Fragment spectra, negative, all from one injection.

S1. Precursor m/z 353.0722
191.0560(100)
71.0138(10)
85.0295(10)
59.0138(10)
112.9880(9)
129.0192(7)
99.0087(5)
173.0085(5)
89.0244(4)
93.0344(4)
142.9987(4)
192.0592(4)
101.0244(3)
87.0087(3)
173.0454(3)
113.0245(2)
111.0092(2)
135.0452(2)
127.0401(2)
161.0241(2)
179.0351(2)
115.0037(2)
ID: By mass alone: 99.0087 C4H3O3-, 85.0295 C4H5O2-, 71.0138 C3H3O2-, 59.0138 C2H3O2-. Energy setting: 27.5.

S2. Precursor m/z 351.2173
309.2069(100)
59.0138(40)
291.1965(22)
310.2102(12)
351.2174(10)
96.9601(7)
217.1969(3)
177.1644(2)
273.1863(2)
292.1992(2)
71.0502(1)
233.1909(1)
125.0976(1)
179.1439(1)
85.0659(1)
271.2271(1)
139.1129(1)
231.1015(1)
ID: The ion is C20H31O5-. Energy setting: 27.5.

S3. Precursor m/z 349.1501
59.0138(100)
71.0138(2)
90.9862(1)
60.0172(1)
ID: Ion C15H25O9-, likely [M-H]- of C15H26O9; structure open. (p = 0.77). Energy setting: 27.5.
Peak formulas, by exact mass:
59.0138 = C2H3O2-

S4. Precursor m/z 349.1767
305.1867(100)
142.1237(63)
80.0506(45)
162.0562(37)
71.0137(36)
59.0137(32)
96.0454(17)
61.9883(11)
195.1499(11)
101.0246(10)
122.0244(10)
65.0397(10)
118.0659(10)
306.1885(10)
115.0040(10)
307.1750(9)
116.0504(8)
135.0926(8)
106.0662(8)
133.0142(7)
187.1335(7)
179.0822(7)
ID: The ion is C18H25N2O5-. (p = 0.92). Energy setting: 27.5.
Peak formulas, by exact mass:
59.0137 = C2H3O2-
65.0397 = C5H5-
71.0137 = C3H3O2-
80.0506 = C5H6N-
96.0454 = C5H6NO-
101.0246 = C4H5O3-
106.0662 = C7H8N-
115.0040 = C4H3O4-
116.0504 = C8H6N-
118.0659 = C8H8N-
122.0244 = C6H4NO2-
133.0142 = C4H5O5-
135.0926 = C8H11N2-
142.1237 = C8H16NO-
162.0562 = C9H8NO2-
179.0822 = C9H11N2O2-
187.1335 = C10H19O3-
195.1499 = C11H19N2O-

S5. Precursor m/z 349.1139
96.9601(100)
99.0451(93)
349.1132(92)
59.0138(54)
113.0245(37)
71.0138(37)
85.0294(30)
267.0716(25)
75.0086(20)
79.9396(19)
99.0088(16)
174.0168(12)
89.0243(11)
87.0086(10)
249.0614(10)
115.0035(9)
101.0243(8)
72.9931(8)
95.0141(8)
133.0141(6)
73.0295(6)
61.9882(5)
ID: Ion C14H21O10-, likely [M-H]- of C14H22O10; structure open. (p = 0.95). Energy setting: 27.5.
Peak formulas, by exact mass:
59.0138 = C2H3O2-
71.0138 = C3H3O2-
72.9931 = C2HO3-
73.0295 = C3H5O2-
75.0086 = C2H3O3-
85.0294 = C4H5O2-
87.0086 = C3H3O3-
89.0243 = C3H5O3-
95.0141 = C5H3O2-
99.0088 = C4H3O3-
99.0451 = C5H7O2-
101.0243 = C4H5O3-
113.0245 = C5H5O3-
115.0035 = C4H3O4-
133.0141 = C4H5O5-
174.0168 = C6H6O6-•
249.0614 = C9H13O8-
349.1132 = precursor

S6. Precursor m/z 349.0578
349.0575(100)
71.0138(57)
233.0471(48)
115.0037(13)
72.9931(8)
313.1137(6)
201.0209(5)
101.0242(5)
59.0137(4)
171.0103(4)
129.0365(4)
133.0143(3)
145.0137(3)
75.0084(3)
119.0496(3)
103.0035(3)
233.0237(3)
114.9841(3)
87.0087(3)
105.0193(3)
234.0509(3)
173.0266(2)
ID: By mass alone: 115.0037 C4H3O4-, 103.0035 C3H3O4-, 101.0242 C4H5O3-, 72.9931 C2HO3-, 71.0138 C3H3O2-, 59.0137 C2H3O2-. Energy setting: 27.5.

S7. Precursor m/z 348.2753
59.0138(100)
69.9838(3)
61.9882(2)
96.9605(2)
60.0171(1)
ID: By mass alone: 59.0138 C2H3O2-. Ranked ion formulas (unconfirmed): C18H38NO5- (score 0.76, explains 74%). If right, neutral C18H39NO5, [M-H]-. Energy setting: 27.5.

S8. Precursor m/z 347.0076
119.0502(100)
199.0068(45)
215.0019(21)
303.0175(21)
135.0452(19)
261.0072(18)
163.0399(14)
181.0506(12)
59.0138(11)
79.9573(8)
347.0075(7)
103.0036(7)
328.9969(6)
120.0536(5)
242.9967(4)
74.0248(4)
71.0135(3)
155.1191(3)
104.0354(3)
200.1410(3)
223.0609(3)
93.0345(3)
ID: Precursor loses CO2 to 303.0175, C3H2O3 to 261.0072. By mass alone: 119.0502 C8H7O-, 103.0036 C3H3O4-, 59.0138 C2H3O2-. Energy setting: 27.5.

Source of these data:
Species named by the depositors: Solanum nigrum
Instrument: Q Exactive
Study: Reference metabolome of Solanum nigrum, several tissues, redundant spectra removed
